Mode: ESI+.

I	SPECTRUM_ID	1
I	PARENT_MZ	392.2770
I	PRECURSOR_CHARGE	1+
MZ: 69.070; h: 1; label: C5H9+
MZ: 81.070; h: 1; label: C6H9+
MZ: 85.065; h: 1; label: C5H9O+
MZ: 95.085; h: 1; label: C7H11+
MZ: 97.065; h: 2; label: C6H9O+
MZ: 98.065; h: 1
MZ: 99.044; h: 1; label: C5H7O2+
MZ: 101.060; h: 1; label: C5H9O2+
MZ: 109.064; h: 1; label: C7H9O+
MZ: 109.101; h: 1; label: C8H13+
MZ: 113.059; h: 1; label: C6H9O2+
MZ: 115.075; h: 1; label: C6H11O2+
MZ: 123.080; h: 1
MZ: 123.116; h: 1
MZ: 149.023; h: 1
MZ: 169.085; h: 1; label: C9H13O3+
MZ: 301.002; h: 1
MZ: 392.276; h: 100; label: precursor
END
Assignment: C21H39NNaO4+; most likely C21H39NO4 as [M+Na]+. No structure assigned. Another ion of the same compound would help confirm this. Observed at 6.6 min. CE 32.

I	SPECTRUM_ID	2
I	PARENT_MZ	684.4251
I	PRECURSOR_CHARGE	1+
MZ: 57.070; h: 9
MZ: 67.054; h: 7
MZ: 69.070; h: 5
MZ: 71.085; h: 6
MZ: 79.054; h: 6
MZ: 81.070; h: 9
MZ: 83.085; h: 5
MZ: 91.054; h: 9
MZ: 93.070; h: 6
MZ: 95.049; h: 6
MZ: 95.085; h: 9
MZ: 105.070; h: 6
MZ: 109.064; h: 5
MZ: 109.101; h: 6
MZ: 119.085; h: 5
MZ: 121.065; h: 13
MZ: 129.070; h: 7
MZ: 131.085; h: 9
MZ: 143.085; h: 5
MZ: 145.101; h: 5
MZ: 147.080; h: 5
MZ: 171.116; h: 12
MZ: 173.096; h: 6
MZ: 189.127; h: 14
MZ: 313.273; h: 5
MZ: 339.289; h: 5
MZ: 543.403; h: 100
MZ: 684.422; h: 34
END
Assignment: Losses from the precursor: C2H8NO4P to 543.403. Fragments with one fitting formula: 171.116 C13H15+, 145.101 C11H13+, 143.085 C11H11+, 131.085 C10H11+, 129.070 C10H9+, 109.101 C8H13+, 105.070 C8H9+, 95.085 C7H11+, 93.070 C7H9+, 91.054 C7H7+, 81.070 C6H9+, 79.054 C6H7+, 71.085 C5H11+, 69.070 C5H9+, 67.054 C5H7+, 57.070 C4H9+. Formula: undetermined. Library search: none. Observed at 6.6 min. CE 32.

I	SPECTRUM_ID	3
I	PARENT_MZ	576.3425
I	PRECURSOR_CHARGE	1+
MZ: 60.081; h: 3
MZ: 64.035; h: 3
MZ: 71.073; h: 3
MZ: 86.096; h: 22; label: C5H12N+
MZ: 104.107; h: 100; label: C5H14NO+
MZ: 184.073; h: 4
MZ: 517.266; h: 18; label: C24H47KO7P+
MZ: 576.340; h: 98; label: precursor
END
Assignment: Tentatively the lipid LPC 19:0 (C27H56NO7P, [M+K]+). Another ion of the same compound would help confirm this. Observed at 6.7 min. CE 32.

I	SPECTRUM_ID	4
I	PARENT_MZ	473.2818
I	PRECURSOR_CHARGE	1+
MZ: 57.070; h: 23; label: C4H9+
MZ: 183.080; h: 2
MZ: 251.046; h: 19; label: C12H12O4P+
MZ: 263.046; h: 53; label: C13H12O4P+
MZ: 305.093; h: 37; label: C16H18O4P+
MZ: 307.109; h: 4; label: C16H20O4P+
MZ: 319.109; h: 7; label: C17H20O4P+
MZ: 361.156; h: 64; label: C20H26O4P+
MZ: 362.157; h: 3
MZ: 363.171; h: 4; label: C20H28O4P+
MZ: 375.172; h: 2
MZ: 417.218; h: 95; label: C24H34O4P+
MZ: 418.221; h: 6
MZ: 473.281; h: 100; label: precursor
END
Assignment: C28H42O4P+; most likely C28H41O4P as [M+H]+. No structure assigned. Observed at 6.6 min. CE 32.
Chance of each structure for C28H41O4P [M+H]+: CC(C)(C)c1cc2c(c(C(C)(C)C)c1)OP(=O)(O)Oc1c-2cc(C(C)(C)C)cc1C(C)(C)C 0.19; CC(C)c1cc(C(C)(C)C)cc2c1OP(=O)(O)Oc1c(cc(C(C)(C)C)cc1C(C)(C)C)C2 (in silico) 0.03; not listed 0.78

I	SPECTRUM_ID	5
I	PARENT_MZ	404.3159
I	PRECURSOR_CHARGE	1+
MZ: 57.070; h: 5; label: C4H9+
MZ: 69.070; h: 2
MZ: 71.085; h: 3
MZ: 81.070; h: 2
MZ: 95.085; h: 3
MZ: 97.065; h: 3
MZ: 99.044; h: 3
MZ: 103.054; h: 2
MZ: 109.101; h: 2
MZ: 120.081; h: 100; label: C8H10N+
MZ: 123.080; h: 2
MZ: 131.049; h: 3
MZ: 166.086; h: 94; label: C9H12NO2+
MZ: 358.310; h: 2
MZ: 404.313; h: 23; label: precursor
END
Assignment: Likely Phe-C16:0, CCCCCCCCCCCCCCCC(=O)NC(Cc1ccccc1)C(=O)O or a close isomer (C25H41NO3, [M+H]+). Class: Carboxylic acids and derivatives. Observed at 6.6 min. CE 32.
Chance of each structure for C25H41NO3 [M+H]+: Phe-C16:0, CCCCCCCCCCCCCCCC(=O)NC(Cc1ccccc1)C(=O)O 0.82; not listed 0.18

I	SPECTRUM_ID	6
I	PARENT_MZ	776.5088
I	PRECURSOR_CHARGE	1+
MZ: 60.081; h: 4; label: C3H10N+
MZ: 86.096; h: 19; label: C5H12N+
MZ: 125.000; h: 11; label: C2H6O4P+
MZ: 184.073; h: 100; label: C5H15NO4P+
MZ: 726.471; h: 33; label: C39H69NO9P+
MZ: 727.473; h: 2
MZ: 776.516; h: 2
END
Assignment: Tentative composition C40H75NO11P+. Class: Glycerophospholipids. Observed at 6.6 min. CE 32.
Chance of each structure for C40H74NO11P [M+H]+: CCCCCCCCCCCCCC(=O)OCC(COP(=O)([O-])OCC[N+](C)(C)C)OC(=O)CC=CCC1C(O)CC(O)C1C=CC(O)CCCCC 0.07; CCCCCCCCCCCCCC(=O)OC(COC(=O)CC=CCC1C(O)CC(O)C1C=CC(O)CCCCC)COP(=O)([O-])OCC[N+](C)(C)C 0.05; not listed 0.88

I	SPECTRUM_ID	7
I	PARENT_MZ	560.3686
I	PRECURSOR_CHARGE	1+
MZ: 57.070; h: 3
MZ: 60.081; h: 2
MZ: 71.086; h: 2
MZ: 86.096; h: 14; label: C5H12N+
MZ: 104.107; h: 76; label: C5H14NO+
MZ: 146.982; h: 13; label: C2H5NaO4P+
MZ: 355.320; h: 6; label: C22H43O3+
MZ: 501.294; h: 56; label: C24H47NaO7P+
MZ: 502.299; h: 4
MZ: 560.368; h: 100; label: precursor
END
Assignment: Tentatively the lipid LPC 19:0 (C27H56NO7P, [M+Na]+). Observed at 6.7 min. CE 32.

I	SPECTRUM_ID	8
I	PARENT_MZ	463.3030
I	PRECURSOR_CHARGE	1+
MZ: 55.054; h: 1; label: C4H7+
MZ: 57.070; h: 3; label: C4H9+
MZ: 59.060; h: 1
MZ: 67.054; h: 1; label: C5H7+
MZ: 69.070; h: 5; label: C5H9+
MZ: 71.085; h: 2; label: C5H11+
MZ: 81.070; h: 3; label: C6H9+
MZ: 83.085; h: 3; label: C6H11+
MZ: 85.101; h: 1; label: C6H13+
MZ: 95.085; h: 4; label: C7H11+
MZ: 97.065; h: 2; label: C6H9O+
MZ: 97.101; h: 2; label: C7H13+
MZ: 107.085; h: 1; label: C8H11+
MZ: 109.101; h: 5; label: C8H13+
MZ: 111.117; h: 1; label: C8H15+
MZ: 121.101; h: 1
MZ: 123.080; h: 3
MZ: 123.116; h: 3
MZ: 137.132; h: 1; label: C10H17+
MZ: 151.148; h: 1; label: C11H19+
MZ: 159.078; h: 2; label: C9H12NaO+
MZ: 177.051; h: 1; label: C8H10NaO3+
MZ: 365.267; h: 2
MZ: 415.316; h: 2
MZ: 445.289; h: 1
MZ: 445.359; h: 1
MZ: 445.407; h: 1
MZ: 463.299; h: 100; label: precursor
END
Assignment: Tentative composition C25H44NaO6+. Observed at 6.7 min. CE 32.

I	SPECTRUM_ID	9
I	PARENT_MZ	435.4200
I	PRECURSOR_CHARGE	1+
MZ: 55.054; h: 8; label: C4H7+
MZ: 57.070; h: 9; label: C4H9+
MZ: 59.060; h: 4
MZ: 67.054; h: 13; label: C5H7+
MZ: 69.070; h: 34; label: C5H9+
MZ: 71.085; h: 7; label: C5H11+
MZ: 81.070; h: 21; label: C6H9+
MZ: 83.085; h: 25; label: C6H11+
MZ: 85.065; h: 14; label: C5H9O+
MZ: 85.101; h: 4; label: C6H13+
MZ: 95.085; h: 42; label: C7H11+
MZ: 97.101; h: 17; label: C7H13+
MZ: 107.086; h: 5; label: C8H11+
MZ: 109.101; h: 100; label: C8H13+
MZ: 111.117; h: 13; label: C8H15+
MZ: 121.101; h: 6
MZ: 123.117; h: 37
MZ: 125.132; h: 6; label: C9H17+
MZ: 127.112; h: 6; label: C8H15O+
MZ: 135.117; h: 4
MZ: 137.132; h: 18; label: C10H17+
MZ: 149.132; h: 5; label: C11H17+
MZ: 151.148; h: 41; label: C11H19+
MZ: 165.163; h: 8; label: C12H21+
MZ: 179.179; h: 4
MZ: 191.178; h: 5; label: C14H23+
MZ: 193.195; h: 8; label: C14H25+
MZ: 417.415; h: 11
END
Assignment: C29H55O2+; most likely C29H54O2 as [M+H]+. No structure assigned. Observed at 6.7 min. CE 32.

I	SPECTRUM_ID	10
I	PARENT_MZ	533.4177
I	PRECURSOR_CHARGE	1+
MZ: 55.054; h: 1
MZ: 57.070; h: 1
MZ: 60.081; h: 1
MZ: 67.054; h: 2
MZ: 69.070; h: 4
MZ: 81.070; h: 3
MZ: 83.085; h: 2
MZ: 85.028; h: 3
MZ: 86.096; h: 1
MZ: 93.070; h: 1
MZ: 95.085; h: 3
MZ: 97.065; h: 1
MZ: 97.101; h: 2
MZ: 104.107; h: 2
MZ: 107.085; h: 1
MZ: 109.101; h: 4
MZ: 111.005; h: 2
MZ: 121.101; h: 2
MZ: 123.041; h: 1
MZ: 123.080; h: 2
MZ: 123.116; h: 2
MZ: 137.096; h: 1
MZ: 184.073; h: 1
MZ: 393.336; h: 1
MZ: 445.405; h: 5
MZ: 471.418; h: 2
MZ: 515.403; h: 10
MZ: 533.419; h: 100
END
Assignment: Fragments with one fitting formula: 109.101 C8H13+, 107.085 C8H11+, 104.107 C5H14NO+, 97.101 C7H13+, 95.085 C7H11+, 93.070 C7H9+, 86.096 C5H12N+, 85.028 C4H5O2+, 83.085 C6H11+, 81.070 C6H9+, 69.070 C5H9+, 67.054 C5H7+, 60.081 C3H10N+, 57.070 C4H9+, 55.054 C4H7+. Possible markers: 104.107 (choline), 85.028 (the acylcarnitine marker). Formula: undetermined. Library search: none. Observed at 6.6 min. CE 32.

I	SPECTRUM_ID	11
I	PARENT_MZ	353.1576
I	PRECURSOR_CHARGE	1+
MZ: 55.054; h: 2; label: C4H7+
MZ: 57.070; h: 3; label: C4H9+
MZ: 67.054; h: 2; label: C5H7+
MZ: 69.070; h: 9; label: C5H9+
MZ: 71.085; h: 3; label: C5H11+
MZ: 81.070; h: 4; label: C6H9+
MZ: 83.085; h: 6; label: C6H11+
MZ: 95.085; h: 6; label: C7H11+
MZ: 97.064; h: 2; label: C6H9O+
MZ: 97.101; h: 3; label: C7H13+
MZ: 109.101; h: 10; label: C8H13+
MZ: 111.117; h: 4; label: C8H15+
MZ: 121.101; h: 2
MZ: 123.042; h: 2; label: C5H8NaO2+
MZ: 123.080; h: 4
MZ: 123.117; h: 7
MZ: 125.021; h: 2; label: C4H6NaO3+
MZ: 137.057; h: 2; label: C6H10NaO2+
MZ: 137.132; h: 3; label: C10H17+
MZ: 149.132; h: 2; label: C11H17+
MZ: 151.148; h: 3; label: C11H19+
MZ: 193.083; h: 3; label: C9H14NaO3+
MZ: 209.078; h: 11; label: C9H14NaO4+
MZ: 223.094; h: 4; label: C10H16NaO4+
MZ: 247.129; h: 2; label: C13H20NaO3+
MZ: 265.140; h: 17; label: C13H22NaO4+
MZ: 335.146; h: 3; label: C16H24NaO6+
MZ: 353.157; h: 100; label: precursor
END
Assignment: C16H26NaO7+; most likely C16H26O7 as [M+Na]+. No structure assigned. The spectrum may be mixed. Observed at 6.6 min. CE 32.

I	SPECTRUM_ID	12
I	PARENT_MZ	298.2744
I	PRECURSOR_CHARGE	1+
MZ: 57.070; h: 19; label: C4H9+
MZ: 60.044; h: 100; label: C2H6NO+
MZ: 60.906; h: 9
MZ: 67.054; h: 9; label: C5H7+
MZ: 69.070; h: 21; label: C5H9+
MZ: 71.085; h: 15; label: C5H11+
MZ: 79.054; h: 9; label: C6H7+
MZ: 81.070; h: 20; label: C6H9+
MZ: 83.086; h: 15; label: C6H11+
MZ: 93.070; h: 11; label: C7H9+
MZ: 95.085; h: 26; label: C7H11+
MZ: 97.065; h: 10; label: C6H9O+
MZ: 97.101; h: 8; label: C7H13+
MZ: 111.044; h: 14; label: C6H7O2+
MZ: 111.080; h: 11; label: C7H11O+
MZ: 111.117; h: 8; label: C8H15+
MZ: 121.101; h: 14
MZ: 123.080; h: 16
MZ: 123.117; h: 7
MZ: 125.097; h: 8; label: C8H13O+
MZ: 136.061; h: 8
MZ: 166.949; h: 9
MZ: 263.128; h: 12
MZ: 263.165; h: 8
MZ: 280.235; h: 21
MZ: 281.138; h: 16
MZ: 294.209; h: 9
MZ: 298.273; h: 25; label: precursor
END
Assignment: C18H36NO2+; most likely C18H35NO2 as [M+H]+. No structure assigned. Observed at 6.6 min. CE 32.
Chance of each structure for C18H35NO2 [M+H]+: N-(2-oxoethyl)hexadecanamide, CCCCCCCCCCCCCCCC(=O)NCC=O 0.45; N-acetylhexadecanamide, CCCCCCCCCCCCCCCC(=O)NC(C)=O 0.07; not listed 0.48

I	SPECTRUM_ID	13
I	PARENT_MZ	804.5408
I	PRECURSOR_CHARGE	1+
MZ: 60.081; h: 4; label: C3H10N+
MZ: 86.096; h: 20; label: C5H12N+
MZ: 104.107; h: 2
MZ: 125.000; h: 11; label: C2H6O4P+
MZ: 184.073; h: 100; label: C5H15NO4P+
MZ: 804.539; h: 32; label: precursor
END
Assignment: Tentative composition C42H79NO11P+. Class: Glycerophospholipids. Another ion of the same compound would help confirm this. Observed at 6.7 min. CE 32.

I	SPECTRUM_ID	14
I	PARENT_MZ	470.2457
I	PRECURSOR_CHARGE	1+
MZ: 55.054; h: 3
MZ: 57.070; h: 14; label: C4H9+
MZ: 69.070; h: 7; label: C5H9+
MZ: 71.085; h: 18; label: C5H11+
MZ: 81.070; h: 5; label: C6H9+
MZ: 83.085; h: 6; label: C6H11+
MZ: 85.028; h: 6
MZ: 85.101; h: 8; label: C6H13+
MZ: 95.085; h: 7; label: C7H11+
MZ: 97.065; h: 2
MZ: 97.101; h: 4; label: C7H13+
MZ: 109.101; h: 10; label: C8H13+
MZ: 111.117; h: 3
MZ: 121.100; h: 2
MZ: 123.042; h: 3
MZ: 123.117; h: 6
MZ: 151.148; h: 3
MZ: 153.070; h: 2
MZ: 179.069; h: 3
MZ: 209.078; h: 2
MZ: 233.036; h: 4; label: C12H10O3P+
MZ: 327.078; h: 67; label: C18H16O4P+
MZ: 328.081; h: 2
MZ: 435.413; h: 2
MZ: 453.218; h: 100; label: C27H34O4P+
MZ: 453.400; h: 2
MZ: 454.221; h: 6
MZ: 470.251; h: 11
END
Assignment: C27H37NO4P+; most likely C27H33O4P as [M+NH4]+. No structure assigned. Observed at 6.6 min. CE 32.

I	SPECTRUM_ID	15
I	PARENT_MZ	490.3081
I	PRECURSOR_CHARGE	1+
MZ: 57.070; h: 13; label: C4H9+
MZ: 67.054; h: 2
MZ: 69.070; h: 3
MZ: 81.070; h: 2
MZ: 95.086; h: 2
MZ: 97.065; h: 3
MZ: 109.065; h: 2
MZ: 109.101; h: 4
MZ: 123.080; h: 2
MZ: 251.047; h: 10; label: C12H12O4P+
MZ: 263.046; h: 25; label: C13H12O4P+
MZ: 305.094; h: 22; label: C16H18O4P+
MZ: 307.111; h: 3
MZ: 319.110; h: 3
MZ: 361.156; h: 27; label: C20H26O4P+
MZ: 417.218; h: 69; label: C24H34O4P+
MZ: 418.223; h: 3
MZ: 473.281; h: 100; label: C28H42O4P+
MZ: 474.286; h: 6
END
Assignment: Tentative composition C28H45NO4P+. Observed at 6.6 min. CE 32.
Chance of each structure for C28H41O4P [M+NH4]+: CC(C)(C)c1cc2c(c(C(C)(C)C)c1)OP(=O)(O)Oc1c-2cc(C(C)(C)C)cc1C(C)(C)C 0.41; not listed 0.59

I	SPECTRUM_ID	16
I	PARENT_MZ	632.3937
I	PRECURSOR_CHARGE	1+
MZ: 55.054; h: 2
MZ: 57.070; h: 10; label: C4H9+
MZ: 67.054; h: 4; label: C5H7+
MZ: 69.070; h: 4
MZ: 71.085; h: 7; label: C5H11+
MZ: 79.054; h: 8; label: C6H7+
MZ: 81.070; h: 11; label: C6H9+
MZ: 83.085; h: 4; label: C6H11+
MZ: 85.028; h: 10; label: C4H5O2+
MZ: 85.101; h: 4; label: C6H13+
MZ: 95.085; h: 8; label: C7H11+
MZ: 97.101; h: 3
MZ: 105.070; h: 3
MZ: 109.065; h: 46; label: C7H9O+
MZ: 109.101; h: 4; label: C8H13+
MZ: 123.080; h: 4
MZ: 123.116; h: 3
MZ: 133.065; h: 4
MZ: 151.075; h: 13; label: C9H11O2+
MZ: 169.086; h: 12; label: C9H13O3+
MZ: 184.073; h: 8; label: C5H15NO4P+
MZ: 225.112; h: 11; label: C12H17O4+
MZ: 310.310; h: 3
MZ: 341.304; h: 9; label: C21H41O3+
MZ: 491.372; h: 100; label: C30H51O5+
MZ: 492.375; h: 4
MZ: 589.348; h: 2
MZ: 632.387; h: 51; label: precursor
END
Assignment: Tentative composition C32H59NO9P+. Observed at 6.6 min. CE 32.

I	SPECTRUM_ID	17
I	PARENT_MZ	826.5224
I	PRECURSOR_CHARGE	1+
MZ: 71.073; h: 3
MZ: 86.096; h: 19; label: C5H12N+
MZ: 137.059; h: 4
MZ: 146.981; h: 4
MZ: 184.073; h: 6
MZ: 643.455; h: 100
MZ: 644.458; h: 7
MZ: 767.448; h: 22; label: C39H69NaO11P+
MZ: 768.453; h: 2
MZ: 826.521; h: 67; label: precursor
END
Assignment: C42H78NNaO11P+; most likely C42H78NO11P as [M+Na]+. No structure assigned. Class: Glycerophospholipids. Observed at 6.7 min. CE 32.
Chance of each structure for C42H78NO11P [M+Na]+: CCCCCCCCCCCCCCCC(=O)OCC(COP(=O)([O-])OCC[N+](C)(C)C)OC(=O)CC=CCC1C(O)CC(O)C1C=CC(O)CCCCC 0.15; CCCCCCCCCCCCCCCC(=O)OC(COC(=O)CC=CCC1C(O)CC(O)C1C=CC(O)CCCCC)COP(=O)([O-])OCC[N+](C)(C)C 0.05; not listed 0.80

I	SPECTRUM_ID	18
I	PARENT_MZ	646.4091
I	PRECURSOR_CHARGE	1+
MZ: 55.018; h: 4
MZ: 57.070; h: 11; label: C4H9+
MZ: 67.054; h: 5; label: C5H7+
MZ: 69.070; h: 5; label: C5H9+
MZ: 71.085; h: 9; label: C5H11+
MZ: 79.054; h: 5; label: C6H7+
MZ: 81.070; h: 9; label: C6H9+
MZ: 83.085; h: 4
MZ: 85.028; h: 33; label: C4H5O2+
MZ: 85.101; h: 5; label: C6H13+
MZ: 95.085; h: 10; label: C7H11+
MZ: 97.101; h: 3
MZ: 109.101; h: 6; label: C8H13+
MZ: 119.085; h: 4; label: C9H11+
MZ: 121.065; h: 5; label: C8H9O+
MZ: 123.080; h: 14
MZ: 123.116; h: 3
MZ: 137.096; h: 6; label: C9H13O+
MZ: 147.080; h: 4
MZ: 165.091; h: 23; label: C10H13O2+
MZ: 183.101; h: 7; label: C10H15O3+
MZ: 184.073; h: 5; label: C5H15NO4P+
MZ: 239.127; h: 7; label: C13H19O4+
MZ: 341.304; h: 29; label: C21H41O3+
MZ: 395.315; h: 17; label: C24H43O4+
MZ: 505.388; h: 100; label: C31H53O5+
MZ: 506.391; h: 4
MZ: 646.406; h: 57; label: precursor
END
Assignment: Tentative composition C33H61NO9P+. Observed at 6.7 min. CE 32.

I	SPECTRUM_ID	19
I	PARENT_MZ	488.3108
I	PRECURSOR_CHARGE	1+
MZ: 69.070; h: 2
MZ: 81.070; h: 2
MZ: 95.049; h: 2
MZ: 95.085; h: 2
MZ: 97.064; h: 2
MZ: 109.101; h: 2
MZ: 120.966; h: 3
MZ: 145.998; h: 4; label: C2H6NNaO3P+
MZ: 176.992; h: 22; label: C3H7NaO5P+
MZ: 195.003; h: 3; label: C3H9NaO6P+
MZ: 197.080; h: 4
MZ: 365.303; h: 2
MZ: 427.258; h: 9; label: C21H41NaO5P+
MZ: 445.268; h: 72; label: C21H43NaO6P+
MZ: 446.271; h: 3
MZ: 488.310; h: 100; label: precursor
END
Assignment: Likely the lipid LPE O-18:1 (C23H48NO6P, [M+Na]+). Observed at 6.7 min. CE 32.

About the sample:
Organism: Mus musculus
MS platform: Thermo Q Exactive HF hybrid Orbitrap
Material: liver
Medium: standard chow diet
Study: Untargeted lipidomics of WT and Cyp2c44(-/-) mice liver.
